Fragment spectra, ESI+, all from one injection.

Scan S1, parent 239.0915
msms = [(91.0541, 11, "C7H7+"), (105.0697, 11, "C8H9+"), (119.0502, 7), (119.0853, 9, "C9H11+"), (121.0648, 6, "C8H9O+"), (133.0652, 14, "C9H9O+"), (147.0443, 12, "C9H7O2+ (loss of C3H8O3)"), (147.0806, 21, "C10H11O+ (loss of C2H4O4)"), (149.0951, 5, "C10H13O+ (loss of C2H2O4)"), (151.0396, 6, "C8H7O3+ (loss of C4H8O2)"), (161.0596, 8, "C10H9O2+ (loss of C2H6O3)"), (165.0547, 52, "C9H9O3+ (loss of C3H6O2)"), (175.0756, 17, "C11H11O2+ (loss of CH2O2 + H2O)"), (178.0623, 8), (179.0696, 71, "C10H11O3+ (loss of C2H4O2)"), (180.0735, 7), (193.0859, 100, "C11H13O3+ (loss of CH2O2)"), (194.0890, 8)]
Best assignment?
Likely formula C12H14O5 ([M+H]+, ion C12H15O5+). Retention 277 s.
Candidates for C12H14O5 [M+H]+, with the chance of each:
- 0.36 3-carboxy-4-methyl-5-propylene-2-furanpropanoic acid, CC=Cc1oc(CCC(=O)O)c(C(=O)O)c1C
- 0.05 3,4-dimethyl-5-carboxyethyl-2-furanacrylic acid, Cc1c(C=CC(=O)O)oc(CCC(=O)O)c1C
- 0.59 other

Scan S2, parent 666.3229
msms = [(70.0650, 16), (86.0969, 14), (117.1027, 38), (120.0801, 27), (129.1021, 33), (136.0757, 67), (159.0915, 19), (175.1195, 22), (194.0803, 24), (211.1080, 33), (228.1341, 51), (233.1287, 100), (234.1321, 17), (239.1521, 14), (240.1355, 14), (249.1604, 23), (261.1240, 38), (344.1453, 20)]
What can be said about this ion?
Fragments with one fitting formula: 159.0915 C10H11N2+, 136.0757 C8H10NO+, 129.1021 C6H13N2O+, 117.1027 C5H13N2O+, 86.0969 C5H12N+, 70.0650 C4H8N+. Commonly read as 159.0915 (tryptophan immonium), 136.0757 (tyrosine immonium), 70.0650 (proline immonium), though other structures fit. Retention 254 s.

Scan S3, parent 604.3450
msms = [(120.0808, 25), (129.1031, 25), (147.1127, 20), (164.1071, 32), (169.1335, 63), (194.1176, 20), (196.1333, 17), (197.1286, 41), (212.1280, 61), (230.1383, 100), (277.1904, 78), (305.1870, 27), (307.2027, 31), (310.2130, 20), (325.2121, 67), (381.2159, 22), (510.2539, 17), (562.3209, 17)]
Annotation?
Fragments with one fitting formula: 169.1335 C9H17N2O+, 164.1071 C10H14NO+, 147.1127 C6H15N2O2+, 120.0808 C8H10N+. Commonly read as 120.0808 (phenylalanine immonium), though other structures fit. Retention 262 s.

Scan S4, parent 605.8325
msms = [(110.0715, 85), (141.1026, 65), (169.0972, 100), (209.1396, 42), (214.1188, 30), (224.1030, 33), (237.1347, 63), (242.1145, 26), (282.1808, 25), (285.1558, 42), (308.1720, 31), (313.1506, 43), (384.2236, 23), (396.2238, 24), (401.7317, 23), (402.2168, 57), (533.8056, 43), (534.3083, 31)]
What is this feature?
Fragments with one fitting formula: 169.0972 C8H13N2O2+, 141.1026 C7H13N2O+, 110.0715 C5H8N3+. Commonly read as 110.0715 (histidine immonium), though other structures fit. Retention 257 s.

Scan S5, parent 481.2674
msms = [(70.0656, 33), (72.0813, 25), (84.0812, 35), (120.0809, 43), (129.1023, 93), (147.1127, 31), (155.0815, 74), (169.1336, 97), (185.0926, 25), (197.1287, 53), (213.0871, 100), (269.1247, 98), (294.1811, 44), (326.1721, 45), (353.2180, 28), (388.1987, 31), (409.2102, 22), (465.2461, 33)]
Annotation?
Fragments with one fitting formula: 169.1336 C9H17N2O+, 155.0815 C7H11N2O2+, 147.1127 C6H15N2O2+, 129.1023 C6H13N2O+, 120.0809 C8H10N+, 84.0812 C5H10N+, 72.0813 C4H10N+, 70.0656 C4H8N+. Commonly read as 120.0809 (phenylalanine immonium), 84.0812 (lysine or pipecolate immonium), 70.0656 (proline immonium), though other structures fit. Retention 239 s.

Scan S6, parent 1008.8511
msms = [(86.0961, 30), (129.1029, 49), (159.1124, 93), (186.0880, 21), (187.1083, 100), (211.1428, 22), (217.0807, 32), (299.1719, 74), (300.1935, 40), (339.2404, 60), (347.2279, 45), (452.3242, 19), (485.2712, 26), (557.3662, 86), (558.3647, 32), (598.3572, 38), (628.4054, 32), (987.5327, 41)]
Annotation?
Fragments with one fitting formula: 159.1124 C7H15N2O2+, 86.0961 C5H12N+. Commonly read as 86.0961 (leucine or isoleucine immonium), though other structures fit. Retention 283 s.

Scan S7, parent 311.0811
msms = [(92.0494, 17, "C6H6N+ (piece *c1ccc(N)cc1)"), (108.0445, 39, "C6H6NO+"), (109.0474, 3), (127.0503, 4), (141.0530, 4), (154.0613, 10, "C6H8N3O2+ (piece *Nc1cc(OC)nc(OC)n1)"), (155.0686, 7), (156.0114, 35, "C6H6NO2S+ (piece *S(=O)(=O)c1ccc(N)cc1)"), (156.0767, 100, "C6H10N3O2+ (piece *Nc1cc(OC)nc(OC)n1)"), (157.0133, 3), (157.0486, 2), (157.0798, 6), (173.0579, 8), (218.0232, 7, "C6H8N3O4S+ (piece *S(=O)(=O)Nc1cc(OC)nc(OC)n1)"), (230.0795, 5), (245.1034, 10, "C12H13N4O2+ (loss of H2O2S)"), (311.0808, 14, "C12H15N4O4S+ precursor")]
Annotation?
Likely Sulfadimethoxine, COc1cc(NS(=O)(=O)c2ccc(N)cc2)nc(OC)n1 (C12H14N4O4S, [M+H]+). Likely class: Benzene and substituted derivatives. Retention 265 s.
Candidates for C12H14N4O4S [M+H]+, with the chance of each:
- 0.79 Sulfadimethoxine, COc1cc(NS(=O)(=O)c2ccc(N)cc2)nc(OC)n1
- 0.09 sulphamoprine, COc1cc(OC)nc(NS(=O)(=O)c2ccc(N)cc2)n1
- 0.05 Sulfadoxine, COc1ncnc(NS(=O)(=O)c2ccc(N)cc2)c1OC
- 0.07 other

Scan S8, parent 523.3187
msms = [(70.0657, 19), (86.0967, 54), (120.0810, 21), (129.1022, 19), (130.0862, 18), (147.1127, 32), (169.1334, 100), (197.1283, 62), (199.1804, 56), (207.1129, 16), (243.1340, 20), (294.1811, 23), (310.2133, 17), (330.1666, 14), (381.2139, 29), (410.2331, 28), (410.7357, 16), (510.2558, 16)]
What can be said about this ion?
Fragments with one fitting formula: 169.1334 C9H17N2O+, 147.1127 C6H15N2O2+, 130.0862 C6H12NO2+, 129.1022 C6H13N2O+, 120.0810 C8H10N+, 86.0967 C5H12N+, 70.0657 C4H8N+. Commonly read as 120.0810 (phenylalanine immonium), 86.0967 (leucine or isoleucine immonium), 70.0657 (proline immonium), though other structures fit. Retention 267 s.

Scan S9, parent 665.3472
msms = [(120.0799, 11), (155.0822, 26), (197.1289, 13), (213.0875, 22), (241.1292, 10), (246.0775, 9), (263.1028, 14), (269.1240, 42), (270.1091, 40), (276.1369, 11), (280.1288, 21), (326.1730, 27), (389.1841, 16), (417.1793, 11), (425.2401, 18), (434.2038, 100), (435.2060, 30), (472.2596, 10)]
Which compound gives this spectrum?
No confident match or formula. Retention 249 s.

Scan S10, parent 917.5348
msms = [(169.1334, 34, "C9H17N2O+"), (197.1288, 63, "C10H17N2O2+"), (227.1749, 15, "C12H23N2O2+"), (253.1182, 15, "C12H17N2O4+"), (310.2133, 53, "C16H28N3O3+"), (324.2281, 18, "C17H30N3O3+"), (423.2957, 36), (439.2556, 50), (440.2586, 14), (526.2891, 19), (536.3800, 25), (552.3403, 16, "C27H46N5O7+"), (665.4248, 34), (666.4244, 13), (691.3666, 100), (692.3698, 43), (752.4558, 15), (917.5341, 56, "C45H73N8O12+ precursor")]
Identity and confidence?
Ion formula probably C45H73N8O12+. Retention 291 s.

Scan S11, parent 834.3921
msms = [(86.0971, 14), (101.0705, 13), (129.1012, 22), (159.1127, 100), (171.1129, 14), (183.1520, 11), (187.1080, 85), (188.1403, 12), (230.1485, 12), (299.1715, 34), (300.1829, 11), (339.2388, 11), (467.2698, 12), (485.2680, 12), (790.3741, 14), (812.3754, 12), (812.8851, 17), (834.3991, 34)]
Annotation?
Fragments with one fitting formula: 171.1129 C8H15N2O2+, 159.1127 C7H15N2O2+, 101.0705 C4H9N2O+. Retention 274 s.

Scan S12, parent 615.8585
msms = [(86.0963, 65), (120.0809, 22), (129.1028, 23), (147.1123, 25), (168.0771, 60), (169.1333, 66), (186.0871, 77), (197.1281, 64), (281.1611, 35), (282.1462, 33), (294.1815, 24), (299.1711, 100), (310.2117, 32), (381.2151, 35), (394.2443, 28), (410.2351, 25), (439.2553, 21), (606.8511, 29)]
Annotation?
Fragments with one fitting formula: 169.1333 C9H17N2O+, 168.0771 C7H10N3O2+, 129.1028 C6H13N2O+, 120.0809 C8H10N+, 86.0963 C5H12N+. Commonly read as 120.0809 (phenylalanine immonium), 86.0963 (leucine or isoleucine immonium), though other structures fit. Retention 278 s.

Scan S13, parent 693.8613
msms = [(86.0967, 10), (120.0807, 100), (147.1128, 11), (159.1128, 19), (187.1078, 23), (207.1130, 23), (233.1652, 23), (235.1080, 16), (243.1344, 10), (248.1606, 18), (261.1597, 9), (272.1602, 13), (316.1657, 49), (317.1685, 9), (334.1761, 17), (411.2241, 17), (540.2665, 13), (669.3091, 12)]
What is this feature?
Fragments with one fitting formula: 159.1128 C7H15N2O2+, 147.1128 C6H15N2O2+, 120.0807 C8H10N+, 86.0967 C5H12N+. Commonly read as 120.0807 (phenylalanine immonium), though other structures fit. Retention 280 s.

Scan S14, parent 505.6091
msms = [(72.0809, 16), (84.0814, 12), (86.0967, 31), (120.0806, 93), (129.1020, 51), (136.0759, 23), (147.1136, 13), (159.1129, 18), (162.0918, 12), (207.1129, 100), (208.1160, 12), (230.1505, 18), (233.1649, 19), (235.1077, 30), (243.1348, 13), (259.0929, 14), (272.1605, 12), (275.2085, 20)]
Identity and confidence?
Fragments with one fitting formula: 159.1129 C7H15N2O2+, 136.0759 C8H10NO+, 129.1020 C6H13N2O+, 120.0806 C8H10N+, 86.0967 C5H12N+, 72.0809 C4H10N+. Commonly read as 136.0759 (tyrosine immonium), 120.0806 (phenylalanine immonium), 86.0967 (leucine or isoleucine immonium), though other structures fit. Retention 268 s.

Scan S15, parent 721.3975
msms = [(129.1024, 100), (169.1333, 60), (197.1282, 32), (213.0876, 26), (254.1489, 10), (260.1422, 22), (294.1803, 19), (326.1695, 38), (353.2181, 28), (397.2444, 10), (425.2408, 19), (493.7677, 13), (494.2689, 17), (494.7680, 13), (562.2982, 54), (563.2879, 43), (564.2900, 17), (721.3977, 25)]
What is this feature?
Fragments with one fitting formula: 169.1333 C9H17N2O+, 129.1024 C6H13N2O+. Retention 242 s.

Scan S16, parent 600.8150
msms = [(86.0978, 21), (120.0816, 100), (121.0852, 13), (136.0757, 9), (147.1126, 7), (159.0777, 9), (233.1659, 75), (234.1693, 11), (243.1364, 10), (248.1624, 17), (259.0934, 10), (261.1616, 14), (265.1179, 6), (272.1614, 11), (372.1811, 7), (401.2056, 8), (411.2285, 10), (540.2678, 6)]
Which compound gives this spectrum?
Fragments with one fitting formula: 147.1126 C6H15N2O2+, 136.0757 C8H10NO+. Retention 245 s.

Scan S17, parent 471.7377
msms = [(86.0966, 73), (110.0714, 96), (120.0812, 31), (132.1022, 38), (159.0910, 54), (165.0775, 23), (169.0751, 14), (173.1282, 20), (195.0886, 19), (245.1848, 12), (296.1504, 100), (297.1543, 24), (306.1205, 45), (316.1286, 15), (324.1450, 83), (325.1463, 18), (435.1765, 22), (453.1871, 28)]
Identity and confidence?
Fragments with one fitting formula: 173.1282 C8H17N2O2+, 132.1022 C6H14NO2+, 120.0812 C8H10N+, 110.0714 C5H8N3+, 86.0966 C5H12N+. Commonly read as 120.0812 (phenylalanine immonium), 110.0714 (histidine immonium), 86.0966 (leucine or isoleucine immonium), though other structures fit. Retention 240 s.

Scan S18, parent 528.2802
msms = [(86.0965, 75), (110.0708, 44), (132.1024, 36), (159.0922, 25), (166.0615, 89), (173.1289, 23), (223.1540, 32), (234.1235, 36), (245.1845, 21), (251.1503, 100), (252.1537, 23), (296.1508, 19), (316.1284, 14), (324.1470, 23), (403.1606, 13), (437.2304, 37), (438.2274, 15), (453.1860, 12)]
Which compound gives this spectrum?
Fragments with one fitting formula: 173.1289 C8H17N2O2+, 159.0922 C10H11N2+, 132.1024 C6H14NO2+, 110.0708 C5H8N3+, 86.0965 C5H12N+. Commonly read as 159.0922 (tryptophan immonium), 110.0708 (histidine immonium), 86.0965 (leucine or isoleucine immonium), though other structures fit. Retention 256 s.

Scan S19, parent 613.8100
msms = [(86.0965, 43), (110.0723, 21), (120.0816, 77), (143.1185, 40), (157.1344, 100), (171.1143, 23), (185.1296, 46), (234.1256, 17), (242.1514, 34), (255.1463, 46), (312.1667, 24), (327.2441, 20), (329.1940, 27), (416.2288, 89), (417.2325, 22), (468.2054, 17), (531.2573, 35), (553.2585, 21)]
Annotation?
Fragments with one fitting formula: 86.0965 C5H12N+. Commonly read as 86.0965 (leucine or isoleucine immonium), though other structures fit. Retention 245 s.

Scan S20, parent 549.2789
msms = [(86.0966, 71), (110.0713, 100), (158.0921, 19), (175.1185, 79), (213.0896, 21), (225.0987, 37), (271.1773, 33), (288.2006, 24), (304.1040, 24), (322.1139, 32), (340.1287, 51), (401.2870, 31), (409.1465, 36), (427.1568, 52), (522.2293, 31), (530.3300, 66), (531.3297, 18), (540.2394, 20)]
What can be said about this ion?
Fragments with one fitting formula: 158.0921 C6H12N3O2+, 110.0713 C5H8N3+, 86.0966 C5H12N+. Commonly read as 110.0713 (histidine immonium), 86.0966 (leucine or isoleucine immonium), though other structures fit. Retention 255 s.

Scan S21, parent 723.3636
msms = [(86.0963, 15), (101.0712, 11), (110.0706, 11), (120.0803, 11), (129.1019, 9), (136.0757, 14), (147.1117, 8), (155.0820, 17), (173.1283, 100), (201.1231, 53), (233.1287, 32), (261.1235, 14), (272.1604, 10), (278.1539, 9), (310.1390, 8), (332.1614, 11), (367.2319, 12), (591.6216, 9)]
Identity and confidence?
Fragments with one fitting formula: 173.1283 C8H17N2O2+, 155.0820 C7H11N2O2+, 136.0757 C8H10NO+, 129.1019 C6H13N2O+, 120.0803 C8H10N+, 101.0712 C4H9N2O+, 86.0963 C5H12N+. Retention 255 s.

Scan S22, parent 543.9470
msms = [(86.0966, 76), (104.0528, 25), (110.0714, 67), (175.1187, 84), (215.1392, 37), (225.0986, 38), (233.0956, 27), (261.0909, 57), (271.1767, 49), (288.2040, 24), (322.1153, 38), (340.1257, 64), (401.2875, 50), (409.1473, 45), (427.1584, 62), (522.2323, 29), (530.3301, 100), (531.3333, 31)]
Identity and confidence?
Fragments with one fitting formula: 110.0714 C5H8N3+, 86.0966 C5H12N+. Commonly read as 110.0714 (histidine immonium), 86.0966 (leucine or isoleucine immonium), though other structures fit. Retention 273 s.

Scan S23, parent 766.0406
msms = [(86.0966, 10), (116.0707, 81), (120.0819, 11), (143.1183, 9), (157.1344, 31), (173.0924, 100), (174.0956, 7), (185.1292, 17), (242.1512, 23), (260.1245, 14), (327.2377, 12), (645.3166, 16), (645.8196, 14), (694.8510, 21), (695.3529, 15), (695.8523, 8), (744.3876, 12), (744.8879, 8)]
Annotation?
Fragments with one fitting formula: 173.0924 C7H13N2O3+, 143.1183 C7H15N2O+, 116.0707 C5H10NO2+, 86.0966 C5H12N+. Retention 250 s.

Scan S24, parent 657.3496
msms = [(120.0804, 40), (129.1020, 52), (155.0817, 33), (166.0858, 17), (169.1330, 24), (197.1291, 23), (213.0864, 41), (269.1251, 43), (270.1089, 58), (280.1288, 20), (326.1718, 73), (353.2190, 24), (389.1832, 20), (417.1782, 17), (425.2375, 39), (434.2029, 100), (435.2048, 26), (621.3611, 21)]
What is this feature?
Fragments with one fitting formula: 155.0817 C7H11N2O2+, 129.1020 C6H13N2O+, 120.0804 C8H10N+. Commonly read as 120.0804 (phenylalanine immonium), though other structures fit. Retention 259 s.

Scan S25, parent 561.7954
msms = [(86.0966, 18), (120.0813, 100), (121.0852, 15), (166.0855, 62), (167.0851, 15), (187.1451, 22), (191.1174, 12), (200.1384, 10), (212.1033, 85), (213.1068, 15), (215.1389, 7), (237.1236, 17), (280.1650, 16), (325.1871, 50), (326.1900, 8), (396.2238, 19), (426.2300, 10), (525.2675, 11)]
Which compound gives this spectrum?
Fragments with one fitting formula: 120.0813 C8H10N+, 86.0966 C5H12N+. Commonly read as 120.0813 (phenylalanine immonium), 86.0966 (leucine or isoleucine immonium), though other structures fit. Retention 288 s.

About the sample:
Source: Homo sapiens
Mass spectrometer: maXis
Study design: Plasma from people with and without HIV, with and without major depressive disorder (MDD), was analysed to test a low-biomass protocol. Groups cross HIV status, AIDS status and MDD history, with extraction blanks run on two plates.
Clinical group: HIV+, Current MDD
Material: blood plasma
Mdd onset: Before HIV
Dataset: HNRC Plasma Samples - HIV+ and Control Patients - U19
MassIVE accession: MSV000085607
